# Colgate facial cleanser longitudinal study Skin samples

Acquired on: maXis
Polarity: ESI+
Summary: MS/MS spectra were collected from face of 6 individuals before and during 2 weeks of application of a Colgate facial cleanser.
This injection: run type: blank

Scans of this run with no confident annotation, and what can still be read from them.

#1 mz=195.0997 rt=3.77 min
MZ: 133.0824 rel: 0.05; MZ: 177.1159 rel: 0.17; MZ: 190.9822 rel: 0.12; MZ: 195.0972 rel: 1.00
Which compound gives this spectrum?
Ion formula probably C9H16NaO3+. This scan alone may not settle the call.

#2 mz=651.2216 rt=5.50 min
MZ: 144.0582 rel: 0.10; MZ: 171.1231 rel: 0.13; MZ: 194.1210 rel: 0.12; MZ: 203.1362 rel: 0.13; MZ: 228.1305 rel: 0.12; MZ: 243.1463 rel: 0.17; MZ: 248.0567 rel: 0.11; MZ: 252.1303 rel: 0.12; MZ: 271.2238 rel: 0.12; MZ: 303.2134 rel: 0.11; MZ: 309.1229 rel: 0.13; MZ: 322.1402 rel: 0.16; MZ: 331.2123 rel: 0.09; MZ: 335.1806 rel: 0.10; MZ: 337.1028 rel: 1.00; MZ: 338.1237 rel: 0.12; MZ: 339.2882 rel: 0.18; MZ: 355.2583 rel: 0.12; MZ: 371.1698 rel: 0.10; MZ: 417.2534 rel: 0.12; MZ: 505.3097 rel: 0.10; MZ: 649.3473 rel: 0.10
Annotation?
Ion formula probably C36H36NaO10+. This scan alone may not settle the call.

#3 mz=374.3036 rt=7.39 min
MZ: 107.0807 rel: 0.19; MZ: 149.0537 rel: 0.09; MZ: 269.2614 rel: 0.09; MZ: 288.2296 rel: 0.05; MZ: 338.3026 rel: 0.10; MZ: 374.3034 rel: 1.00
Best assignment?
Ion formula C22H41NNaO2+; adduct and structure open. Another ion of the same compound would help confirm this.

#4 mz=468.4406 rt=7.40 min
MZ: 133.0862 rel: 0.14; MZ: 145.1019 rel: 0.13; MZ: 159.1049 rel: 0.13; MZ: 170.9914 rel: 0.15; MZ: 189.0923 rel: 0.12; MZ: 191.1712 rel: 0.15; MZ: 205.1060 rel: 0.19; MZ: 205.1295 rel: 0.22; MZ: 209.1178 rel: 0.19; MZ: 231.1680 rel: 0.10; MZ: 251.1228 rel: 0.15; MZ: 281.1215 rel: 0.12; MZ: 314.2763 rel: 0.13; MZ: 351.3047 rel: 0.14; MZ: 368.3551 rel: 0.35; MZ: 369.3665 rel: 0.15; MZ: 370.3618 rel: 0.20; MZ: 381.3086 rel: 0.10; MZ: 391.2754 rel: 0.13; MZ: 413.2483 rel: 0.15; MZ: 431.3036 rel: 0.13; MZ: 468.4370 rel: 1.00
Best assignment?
Ion formula probably C29H58NO3+.

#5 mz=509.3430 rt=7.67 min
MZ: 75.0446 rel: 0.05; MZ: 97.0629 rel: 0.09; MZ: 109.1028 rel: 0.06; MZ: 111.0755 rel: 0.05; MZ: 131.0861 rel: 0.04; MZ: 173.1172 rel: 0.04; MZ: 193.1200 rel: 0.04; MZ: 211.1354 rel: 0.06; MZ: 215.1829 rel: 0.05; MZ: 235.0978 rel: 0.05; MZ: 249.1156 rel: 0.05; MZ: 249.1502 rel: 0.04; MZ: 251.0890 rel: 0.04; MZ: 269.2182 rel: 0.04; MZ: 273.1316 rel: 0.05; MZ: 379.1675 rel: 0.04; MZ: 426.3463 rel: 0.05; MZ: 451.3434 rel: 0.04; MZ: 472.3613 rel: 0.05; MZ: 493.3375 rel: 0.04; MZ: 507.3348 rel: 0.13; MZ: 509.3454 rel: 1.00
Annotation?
Low-mass fragments fit 131.0861 C10H11+, 75.0446 C3H7O2+.

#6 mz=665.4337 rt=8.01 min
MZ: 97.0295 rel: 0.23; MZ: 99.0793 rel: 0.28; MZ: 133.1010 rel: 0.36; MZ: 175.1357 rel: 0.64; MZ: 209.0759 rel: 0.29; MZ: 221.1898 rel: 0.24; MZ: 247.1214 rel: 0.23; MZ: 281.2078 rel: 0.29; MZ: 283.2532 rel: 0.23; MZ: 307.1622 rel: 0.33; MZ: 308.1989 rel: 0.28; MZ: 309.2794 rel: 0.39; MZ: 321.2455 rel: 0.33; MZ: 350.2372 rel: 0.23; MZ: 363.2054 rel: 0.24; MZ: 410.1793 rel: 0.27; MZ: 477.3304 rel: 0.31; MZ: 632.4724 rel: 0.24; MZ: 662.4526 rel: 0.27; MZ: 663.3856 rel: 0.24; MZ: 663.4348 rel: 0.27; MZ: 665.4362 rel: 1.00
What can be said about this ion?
Low-mass fragments fit 133.1010 C10H13+, 97.0295 C5H5O2+.

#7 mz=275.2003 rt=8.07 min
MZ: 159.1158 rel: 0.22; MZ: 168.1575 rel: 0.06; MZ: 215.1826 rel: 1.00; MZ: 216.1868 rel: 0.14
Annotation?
Ion formula probably C18H27O2+.

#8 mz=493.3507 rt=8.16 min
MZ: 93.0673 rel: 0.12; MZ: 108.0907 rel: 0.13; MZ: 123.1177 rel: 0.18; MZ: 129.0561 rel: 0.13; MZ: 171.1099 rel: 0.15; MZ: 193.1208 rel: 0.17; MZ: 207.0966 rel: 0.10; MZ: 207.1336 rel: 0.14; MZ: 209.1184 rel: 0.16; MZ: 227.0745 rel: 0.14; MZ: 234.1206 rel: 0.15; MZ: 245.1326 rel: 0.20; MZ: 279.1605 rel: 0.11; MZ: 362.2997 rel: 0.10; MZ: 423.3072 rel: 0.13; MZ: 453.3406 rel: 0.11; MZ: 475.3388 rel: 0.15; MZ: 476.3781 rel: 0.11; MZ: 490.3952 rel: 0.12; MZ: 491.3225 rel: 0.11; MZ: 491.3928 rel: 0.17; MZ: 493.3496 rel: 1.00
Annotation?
Precursor loses H2O to 475.3388. Low-mass fragments fit 123.1177 C9H15+.

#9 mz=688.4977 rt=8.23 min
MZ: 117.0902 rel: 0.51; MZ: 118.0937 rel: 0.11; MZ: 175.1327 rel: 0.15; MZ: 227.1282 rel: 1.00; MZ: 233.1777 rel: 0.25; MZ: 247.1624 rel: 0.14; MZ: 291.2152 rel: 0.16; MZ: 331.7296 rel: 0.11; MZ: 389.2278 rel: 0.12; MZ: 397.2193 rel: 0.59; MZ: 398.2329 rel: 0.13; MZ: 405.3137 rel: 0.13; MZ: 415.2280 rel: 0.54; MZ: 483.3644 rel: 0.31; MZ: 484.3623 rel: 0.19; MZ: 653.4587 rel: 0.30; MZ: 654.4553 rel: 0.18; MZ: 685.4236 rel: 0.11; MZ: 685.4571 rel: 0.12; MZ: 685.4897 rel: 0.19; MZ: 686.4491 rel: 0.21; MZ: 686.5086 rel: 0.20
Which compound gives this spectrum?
Ion formula C37H70NO10+; adduct and structure open. Class: Glycerolipids. This scan alone may not settle the call. (p = 0.95).
Peaks:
654.4553 C36H64NO9+
653.4587 C37H65O9+
484.3623 C27H50NO6+
483.3644 C28H51O6+
291.2152 C15H31O5+
227.1282 C12H19O4+
175.1327 C9H19O3+
117.0902 C6H13O2+

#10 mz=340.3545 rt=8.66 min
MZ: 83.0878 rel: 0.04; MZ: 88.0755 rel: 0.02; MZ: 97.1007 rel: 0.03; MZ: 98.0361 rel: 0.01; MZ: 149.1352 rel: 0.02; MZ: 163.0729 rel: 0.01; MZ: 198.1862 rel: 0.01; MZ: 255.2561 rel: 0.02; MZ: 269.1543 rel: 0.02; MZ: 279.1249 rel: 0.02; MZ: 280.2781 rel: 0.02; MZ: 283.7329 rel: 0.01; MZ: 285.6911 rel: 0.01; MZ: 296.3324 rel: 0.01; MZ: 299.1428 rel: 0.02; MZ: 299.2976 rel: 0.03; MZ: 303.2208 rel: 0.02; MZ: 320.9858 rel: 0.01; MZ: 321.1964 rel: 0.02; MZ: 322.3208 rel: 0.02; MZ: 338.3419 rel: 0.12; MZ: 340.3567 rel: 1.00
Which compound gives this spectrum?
Ion formula probably C22H46NO+. This scan alone may not settle the call.

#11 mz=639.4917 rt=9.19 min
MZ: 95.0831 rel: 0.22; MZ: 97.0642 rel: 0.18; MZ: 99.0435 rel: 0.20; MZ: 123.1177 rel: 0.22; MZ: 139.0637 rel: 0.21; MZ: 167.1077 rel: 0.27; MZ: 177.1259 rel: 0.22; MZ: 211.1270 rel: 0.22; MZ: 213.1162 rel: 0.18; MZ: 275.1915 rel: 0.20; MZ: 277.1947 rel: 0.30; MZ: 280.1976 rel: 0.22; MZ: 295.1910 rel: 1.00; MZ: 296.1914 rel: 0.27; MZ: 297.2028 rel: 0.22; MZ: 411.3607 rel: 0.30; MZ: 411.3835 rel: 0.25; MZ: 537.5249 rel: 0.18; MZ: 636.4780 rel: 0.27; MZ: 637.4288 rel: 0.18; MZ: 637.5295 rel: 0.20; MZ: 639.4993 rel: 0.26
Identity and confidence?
Low-mass fragments fit 167.1077 C10H15O2+, 123.1177 C9H15+.

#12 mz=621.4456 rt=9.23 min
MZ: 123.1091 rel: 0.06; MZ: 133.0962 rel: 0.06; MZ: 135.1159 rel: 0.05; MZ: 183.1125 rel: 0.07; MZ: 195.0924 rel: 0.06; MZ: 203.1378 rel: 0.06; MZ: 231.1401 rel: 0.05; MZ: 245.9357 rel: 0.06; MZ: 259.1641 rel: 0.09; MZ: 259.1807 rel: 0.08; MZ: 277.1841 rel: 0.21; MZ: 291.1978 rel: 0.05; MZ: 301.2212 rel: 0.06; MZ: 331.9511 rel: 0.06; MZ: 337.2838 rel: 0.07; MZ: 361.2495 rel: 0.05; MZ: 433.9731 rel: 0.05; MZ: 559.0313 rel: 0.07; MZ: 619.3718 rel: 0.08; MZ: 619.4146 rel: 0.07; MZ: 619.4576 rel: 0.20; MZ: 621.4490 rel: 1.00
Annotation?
Ion formula probably C38H62NaO5+. Another ion of the same compound would help confirm this.

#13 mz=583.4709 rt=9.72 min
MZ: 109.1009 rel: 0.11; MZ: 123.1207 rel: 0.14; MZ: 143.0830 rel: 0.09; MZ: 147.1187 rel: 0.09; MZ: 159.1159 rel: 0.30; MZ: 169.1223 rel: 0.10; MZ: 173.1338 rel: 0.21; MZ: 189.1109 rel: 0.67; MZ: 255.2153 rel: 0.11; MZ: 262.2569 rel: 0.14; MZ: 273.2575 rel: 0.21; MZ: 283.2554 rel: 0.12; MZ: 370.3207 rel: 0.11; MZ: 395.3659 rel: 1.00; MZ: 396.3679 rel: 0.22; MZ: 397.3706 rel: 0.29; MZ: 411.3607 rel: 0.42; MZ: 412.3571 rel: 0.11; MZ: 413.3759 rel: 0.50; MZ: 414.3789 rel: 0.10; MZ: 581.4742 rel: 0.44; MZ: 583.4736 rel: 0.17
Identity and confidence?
Ion formula probably C38H63O4+. (p = 0.54).
Peaks:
583.4736 C38H63O4+ (precursor)
413.3759 C29H49O+
411.3607 C29H47O+
395.3659 C29H47+
273.2575 C20H33+
189.1109 C9H17O4+
169.1223 C10H17O2+
159.1159 C12H15+
109.1009 C8H13+
